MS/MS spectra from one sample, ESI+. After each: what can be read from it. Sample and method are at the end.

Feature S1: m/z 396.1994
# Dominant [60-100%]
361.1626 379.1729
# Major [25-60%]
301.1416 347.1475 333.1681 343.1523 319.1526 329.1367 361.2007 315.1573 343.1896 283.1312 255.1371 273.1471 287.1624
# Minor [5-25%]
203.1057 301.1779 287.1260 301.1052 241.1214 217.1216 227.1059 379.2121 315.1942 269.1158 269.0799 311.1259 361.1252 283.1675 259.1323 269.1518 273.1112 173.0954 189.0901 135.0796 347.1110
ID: By mass alone: 135.0796 C9H11O+. No confident formula. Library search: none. Eluted at 7.0 min.

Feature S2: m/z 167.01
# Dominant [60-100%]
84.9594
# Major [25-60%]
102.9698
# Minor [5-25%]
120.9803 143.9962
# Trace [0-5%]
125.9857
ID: Probably not a sample metabolite as such: calcium adduct ion, CaC3H8N2O2Na+. Eluted at 7.2 min.

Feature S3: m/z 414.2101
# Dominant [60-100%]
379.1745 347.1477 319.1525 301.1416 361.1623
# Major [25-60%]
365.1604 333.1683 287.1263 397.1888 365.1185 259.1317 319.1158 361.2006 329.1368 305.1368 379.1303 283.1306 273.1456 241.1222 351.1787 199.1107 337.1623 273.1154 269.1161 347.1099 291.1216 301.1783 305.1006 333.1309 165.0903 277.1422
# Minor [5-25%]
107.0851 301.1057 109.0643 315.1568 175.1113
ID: By mass alone: 109.0643 C7H9O+, 107.0851 C8H11+. No confident formula. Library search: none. Eluted at 6.7 min.

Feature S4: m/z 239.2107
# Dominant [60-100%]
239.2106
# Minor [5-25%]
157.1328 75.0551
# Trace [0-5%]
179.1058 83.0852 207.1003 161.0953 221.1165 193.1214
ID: By mass alone: 157.1328 C8H17N2O+, 83.0852 C6H11+, 75.0551 C2H7N2O+. No confident formula. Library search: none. Eluted at 6.9 min.

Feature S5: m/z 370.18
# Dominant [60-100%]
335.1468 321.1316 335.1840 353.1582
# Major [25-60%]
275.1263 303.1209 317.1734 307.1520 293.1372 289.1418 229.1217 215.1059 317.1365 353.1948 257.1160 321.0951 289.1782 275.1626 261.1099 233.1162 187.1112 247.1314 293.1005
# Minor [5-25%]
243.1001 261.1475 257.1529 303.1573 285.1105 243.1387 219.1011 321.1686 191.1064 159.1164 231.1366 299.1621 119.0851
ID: By mass alone: 159.1164 C12H15+, 119.0851 C9H11+. No confident formula. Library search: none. Eluted at 6.7 min.

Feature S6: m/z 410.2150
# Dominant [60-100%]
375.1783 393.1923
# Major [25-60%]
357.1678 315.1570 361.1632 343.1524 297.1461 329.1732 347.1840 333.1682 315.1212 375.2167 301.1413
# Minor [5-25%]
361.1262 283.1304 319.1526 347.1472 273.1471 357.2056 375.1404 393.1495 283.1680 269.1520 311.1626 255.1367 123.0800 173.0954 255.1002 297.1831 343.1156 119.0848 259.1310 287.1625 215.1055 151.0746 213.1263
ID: By mass alone: 123.0800 C8H11O+, 119.0848 C9H11+. No confident formula. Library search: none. Eluted at 7.1 min.

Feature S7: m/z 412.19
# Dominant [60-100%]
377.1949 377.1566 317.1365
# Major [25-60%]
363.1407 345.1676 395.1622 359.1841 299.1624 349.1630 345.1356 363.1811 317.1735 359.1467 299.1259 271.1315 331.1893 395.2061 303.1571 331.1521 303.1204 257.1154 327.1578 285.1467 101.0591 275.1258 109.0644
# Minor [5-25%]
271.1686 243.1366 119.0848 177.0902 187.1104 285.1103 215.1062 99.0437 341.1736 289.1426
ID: By mass alone: 119.0848 C9H11+, 109.0644 C7H9O+, 101.0591 C5H9O2+, 99.0437 C5H7O2+. No confident formula. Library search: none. Eluted at 7.1 min.

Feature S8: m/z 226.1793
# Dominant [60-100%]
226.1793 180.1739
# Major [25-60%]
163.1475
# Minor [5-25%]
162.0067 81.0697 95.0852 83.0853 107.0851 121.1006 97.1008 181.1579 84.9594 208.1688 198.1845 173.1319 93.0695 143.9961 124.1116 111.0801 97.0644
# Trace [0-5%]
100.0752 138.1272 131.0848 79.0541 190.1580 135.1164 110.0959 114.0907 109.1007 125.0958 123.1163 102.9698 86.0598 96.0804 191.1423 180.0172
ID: By mass alone: 163.1475 C12H19+, 121.1006 C9H13+, 107.0851 C8H11+, 97.1008 C7H13+, 95.0852 C7H11+, 93.0695 C7H9+, 83.0853 C6H11+, 81.0697 C6H9+. No confident formula. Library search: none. Eluted at 7.4 min.

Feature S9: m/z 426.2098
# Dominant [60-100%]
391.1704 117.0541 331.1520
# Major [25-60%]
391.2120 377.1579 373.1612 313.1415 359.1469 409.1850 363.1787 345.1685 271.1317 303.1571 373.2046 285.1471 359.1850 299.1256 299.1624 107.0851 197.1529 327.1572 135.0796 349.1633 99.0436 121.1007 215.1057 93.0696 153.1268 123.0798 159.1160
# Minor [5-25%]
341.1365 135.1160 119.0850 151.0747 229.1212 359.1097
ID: By mass alone: 153.1268 C10H17O+, 135.0796 C9H11O+, 123.0798 C8H11O+, 121.1007 C9H13+, 117.0541 C5H9O3+, 107.0851 C8H11+, 99.0436 C5H7O2+, 93.0696 C7H9+. No confident formula. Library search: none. Eluted at 7.1 min.

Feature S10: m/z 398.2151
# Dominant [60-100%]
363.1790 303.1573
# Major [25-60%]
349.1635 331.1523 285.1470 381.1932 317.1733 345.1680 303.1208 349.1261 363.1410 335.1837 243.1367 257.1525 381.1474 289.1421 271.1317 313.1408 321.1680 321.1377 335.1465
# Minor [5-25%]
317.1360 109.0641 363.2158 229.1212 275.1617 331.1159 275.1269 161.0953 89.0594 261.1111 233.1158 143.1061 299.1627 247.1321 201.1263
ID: By mass alone: 143.1061 C8H15O2+, 109.0641 C7H9O+, 89.0594 C4H9O2+. Possible markers: 89.0594 (polyethylene glycol unit). No confident formula. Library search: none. Eluted at 7.1 min.

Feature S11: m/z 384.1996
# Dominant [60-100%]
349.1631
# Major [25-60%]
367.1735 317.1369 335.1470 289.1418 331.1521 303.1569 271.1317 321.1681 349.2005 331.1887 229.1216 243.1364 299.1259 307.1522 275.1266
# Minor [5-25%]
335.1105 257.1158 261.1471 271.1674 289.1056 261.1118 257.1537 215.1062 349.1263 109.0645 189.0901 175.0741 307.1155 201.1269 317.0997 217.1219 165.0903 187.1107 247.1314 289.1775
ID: By mass alone: 109.0645 C7H9O+. No confident formula. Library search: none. Eluted at 6.7 min.

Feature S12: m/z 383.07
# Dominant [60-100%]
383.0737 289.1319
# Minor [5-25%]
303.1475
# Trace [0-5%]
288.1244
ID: No confident formula. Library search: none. Eluted at 7.2 min.

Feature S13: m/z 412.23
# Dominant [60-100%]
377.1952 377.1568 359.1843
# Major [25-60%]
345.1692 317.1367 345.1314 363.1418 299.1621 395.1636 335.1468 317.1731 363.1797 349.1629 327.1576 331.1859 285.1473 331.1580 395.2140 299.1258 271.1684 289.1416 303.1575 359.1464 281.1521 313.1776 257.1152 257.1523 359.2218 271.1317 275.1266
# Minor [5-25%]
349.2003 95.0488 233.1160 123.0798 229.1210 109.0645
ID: By mass alone: 123.0798 C8H11O+, 109.0645 C7H9O+, 95.0488 C6H7O+. No confident formula. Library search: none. Eluted at 7.3 min.

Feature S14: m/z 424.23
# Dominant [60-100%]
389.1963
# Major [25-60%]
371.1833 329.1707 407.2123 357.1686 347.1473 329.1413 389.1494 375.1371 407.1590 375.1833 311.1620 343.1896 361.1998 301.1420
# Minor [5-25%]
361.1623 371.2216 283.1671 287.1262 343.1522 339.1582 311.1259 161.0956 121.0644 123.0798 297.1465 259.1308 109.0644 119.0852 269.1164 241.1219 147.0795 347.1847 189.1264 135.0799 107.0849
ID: By mass alone: 135.0799 C9H11O+, 123.0798 C8H11O+, 121.0644 C8H9O+, 119.0852 C9H11+, 109.0644 C7H9O+, 107.0849 C8H11+. No confident formula. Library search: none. Eluted at 7.3 min.

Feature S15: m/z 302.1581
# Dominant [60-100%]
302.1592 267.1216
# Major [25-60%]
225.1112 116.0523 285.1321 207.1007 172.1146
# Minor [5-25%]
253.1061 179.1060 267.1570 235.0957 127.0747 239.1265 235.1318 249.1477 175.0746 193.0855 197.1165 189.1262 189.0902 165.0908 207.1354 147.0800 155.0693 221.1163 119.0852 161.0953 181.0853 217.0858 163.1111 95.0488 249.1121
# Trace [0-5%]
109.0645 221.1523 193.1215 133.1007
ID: By mass alone: 165.0908 C10H13O2+, 163.1111 C11H15O+, 155.0693 C8H11O3+, 133.1007 C10H13+, 127.0747 C7H11O2+, 119.0852 C9H11+, 109.0645 C7H9O+, 95.0488 C6H7O+. No confident formula. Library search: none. Eluted at 6.8 min.

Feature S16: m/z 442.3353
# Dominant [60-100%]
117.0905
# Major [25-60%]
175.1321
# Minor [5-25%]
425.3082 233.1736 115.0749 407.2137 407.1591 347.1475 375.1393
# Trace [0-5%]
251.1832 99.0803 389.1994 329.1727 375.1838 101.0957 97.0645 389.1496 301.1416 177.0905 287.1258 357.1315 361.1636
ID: By mass alone: 117.0905 C6H13O2+, 115.0749 C6H11O2+. No confident formula. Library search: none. Eluted at 6.9 min.

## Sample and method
Source given for the study: environmental samples
Mass spectrometer: Q Exactive
Study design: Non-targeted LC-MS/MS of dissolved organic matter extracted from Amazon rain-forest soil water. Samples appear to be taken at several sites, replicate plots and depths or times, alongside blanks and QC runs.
Material: soil dissolved organic matter
Extract: solid phase extraction (PPL), methanol
Method: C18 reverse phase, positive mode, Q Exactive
Project: Soil DOM
